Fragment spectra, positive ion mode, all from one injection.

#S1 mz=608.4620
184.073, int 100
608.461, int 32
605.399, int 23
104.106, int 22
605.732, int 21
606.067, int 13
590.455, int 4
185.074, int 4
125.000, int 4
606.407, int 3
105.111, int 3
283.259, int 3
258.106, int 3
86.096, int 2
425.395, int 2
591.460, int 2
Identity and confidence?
Ion formula C32H67NO7P+; adduct and structure open. This scan alone may not settle the call. RT 555 s.

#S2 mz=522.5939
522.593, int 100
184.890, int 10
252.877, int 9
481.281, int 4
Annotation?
Reads as inorganic or metal-containing ion. RT 558 s.

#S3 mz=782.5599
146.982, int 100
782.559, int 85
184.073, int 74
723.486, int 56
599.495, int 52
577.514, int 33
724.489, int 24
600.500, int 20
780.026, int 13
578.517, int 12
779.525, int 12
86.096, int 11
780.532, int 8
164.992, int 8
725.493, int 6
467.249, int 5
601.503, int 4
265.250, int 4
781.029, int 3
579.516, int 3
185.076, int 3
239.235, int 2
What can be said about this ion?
Best ion formula, uncertain: C42H80NNaO8P+. The selected precursor is its M+2 isotope peak. RT 559 s.

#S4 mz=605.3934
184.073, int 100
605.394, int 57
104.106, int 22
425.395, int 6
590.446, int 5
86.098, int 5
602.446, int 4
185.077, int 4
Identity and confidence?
Best ion formula, uncertain: C30H58N2O8P+. This scan alone may not settle the call. RT 560 s.

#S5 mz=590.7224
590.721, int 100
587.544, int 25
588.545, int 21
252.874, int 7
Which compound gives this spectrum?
Reads as inorganic or metal-containing ion. This scan alone may not settle the call. RT 560 s.

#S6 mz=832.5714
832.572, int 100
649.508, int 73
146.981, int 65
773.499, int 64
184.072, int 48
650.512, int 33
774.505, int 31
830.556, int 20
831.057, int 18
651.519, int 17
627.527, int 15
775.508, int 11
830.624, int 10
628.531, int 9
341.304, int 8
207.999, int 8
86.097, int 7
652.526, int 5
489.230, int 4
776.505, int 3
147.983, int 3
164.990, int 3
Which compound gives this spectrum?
Best ion formula, uncertain: C46H82NNaO8P+. The selected precursor is its M+2 isotope peak. RT 569 s.

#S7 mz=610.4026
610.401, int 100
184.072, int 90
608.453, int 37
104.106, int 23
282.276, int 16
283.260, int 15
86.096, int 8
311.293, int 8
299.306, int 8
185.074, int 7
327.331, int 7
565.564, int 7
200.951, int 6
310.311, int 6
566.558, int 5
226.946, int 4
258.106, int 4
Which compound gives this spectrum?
Best ion formula, uncertain: C35H58NNaO4P+. This scan alone may not settle the call. RT 573 s.

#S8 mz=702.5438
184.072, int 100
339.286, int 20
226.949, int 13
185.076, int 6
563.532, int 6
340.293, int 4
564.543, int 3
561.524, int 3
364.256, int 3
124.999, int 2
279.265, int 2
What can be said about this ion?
Best ion formula, uncertain: C39H77NO7P+. This scan alone may not settle the call. RT 573 s.

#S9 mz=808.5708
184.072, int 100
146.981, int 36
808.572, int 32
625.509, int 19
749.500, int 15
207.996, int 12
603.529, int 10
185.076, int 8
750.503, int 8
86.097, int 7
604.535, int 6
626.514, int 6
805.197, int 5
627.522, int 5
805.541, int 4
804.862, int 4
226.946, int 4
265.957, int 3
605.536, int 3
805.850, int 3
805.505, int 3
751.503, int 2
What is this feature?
Neutral losses: C3H9N to 749.500. By mass alone: 86.097 C5H12N+. RT 597 s.

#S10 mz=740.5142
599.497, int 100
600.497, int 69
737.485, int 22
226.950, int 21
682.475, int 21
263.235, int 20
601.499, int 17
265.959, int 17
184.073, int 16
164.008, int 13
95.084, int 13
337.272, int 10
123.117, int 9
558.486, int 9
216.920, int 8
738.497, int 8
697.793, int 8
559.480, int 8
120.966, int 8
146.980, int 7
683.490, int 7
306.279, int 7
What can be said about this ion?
Neutral losses: C2H8NO4P to 599.497. By mass alone: 123.117 C9H15+. RT 604 s.

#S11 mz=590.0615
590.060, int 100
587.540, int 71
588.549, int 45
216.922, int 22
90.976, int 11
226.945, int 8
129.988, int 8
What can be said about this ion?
Reads as inorganic or metal-containing ion. RT 617 s.

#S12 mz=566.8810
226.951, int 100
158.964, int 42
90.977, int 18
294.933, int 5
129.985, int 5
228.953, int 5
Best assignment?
Reads as inorganic or metal-containing ion. RT 635 s.

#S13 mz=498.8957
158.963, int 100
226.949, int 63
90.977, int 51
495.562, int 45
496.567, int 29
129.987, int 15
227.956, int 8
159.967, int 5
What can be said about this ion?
Reads as inorganic or metal-containing ion. RT 639 s.

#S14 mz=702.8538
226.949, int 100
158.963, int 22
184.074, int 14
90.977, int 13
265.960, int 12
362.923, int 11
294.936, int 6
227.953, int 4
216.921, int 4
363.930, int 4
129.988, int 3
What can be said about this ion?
Probably not a sample metabolite as such: salt cluster ion, C7H14O21P2Na9+. RT 642 s.

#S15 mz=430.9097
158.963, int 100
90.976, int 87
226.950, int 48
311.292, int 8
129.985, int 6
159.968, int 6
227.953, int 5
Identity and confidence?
Reads as inorganic or metal-containing ion. RT 651 s.

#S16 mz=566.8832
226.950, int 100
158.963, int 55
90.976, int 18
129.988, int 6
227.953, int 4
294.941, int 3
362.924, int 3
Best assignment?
Reads as inorganic or metal-containing ion. RT 663 s.

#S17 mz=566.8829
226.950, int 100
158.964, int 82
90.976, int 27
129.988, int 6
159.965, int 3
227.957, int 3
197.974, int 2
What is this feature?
Reads as inorganic or metal-containing ion. RT 666 s.

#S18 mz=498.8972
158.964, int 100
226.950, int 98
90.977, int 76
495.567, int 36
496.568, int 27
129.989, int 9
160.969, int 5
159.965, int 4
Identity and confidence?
Reads as inorganic or metal-containing ion. RT 671 s.

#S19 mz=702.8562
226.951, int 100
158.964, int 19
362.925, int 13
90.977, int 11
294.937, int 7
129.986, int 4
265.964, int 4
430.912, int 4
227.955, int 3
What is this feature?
Probably not a sample metabolite as such: salt cluster ion, C7H14O21P2Na9+. RT 674 s.

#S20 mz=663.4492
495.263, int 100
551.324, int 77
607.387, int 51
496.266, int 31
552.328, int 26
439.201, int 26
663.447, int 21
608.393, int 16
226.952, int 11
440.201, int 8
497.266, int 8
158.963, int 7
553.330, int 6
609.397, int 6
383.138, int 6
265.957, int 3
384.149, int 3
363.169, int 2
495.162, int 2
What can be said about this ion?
Ranked ion formulas (unconfirmed): C38H63O9+ (score 0.29, explains 55%). RT 679 s.

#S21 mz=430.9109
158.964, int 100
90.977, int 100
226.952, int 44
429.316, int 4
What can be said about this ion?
Reads as inorganic or metal-containing ion. RT 681 s.

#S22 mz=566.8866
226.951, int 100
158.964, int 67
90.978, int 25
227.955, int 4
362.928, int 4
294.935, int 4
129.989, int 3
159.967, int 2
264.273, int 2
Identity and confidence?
Reads as inorganic or metal-containing ion. RT 700 s.

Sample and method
Source: Mus musculus
MS platform: impact
Preparation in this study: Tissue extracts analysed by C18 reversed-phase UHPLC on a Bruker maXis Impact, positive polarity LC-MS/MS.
Sample metadata: treatment: Trichomonas colonization; method: C18 RP-UHPLC positive maXis Impact; material: vagina
Keywords: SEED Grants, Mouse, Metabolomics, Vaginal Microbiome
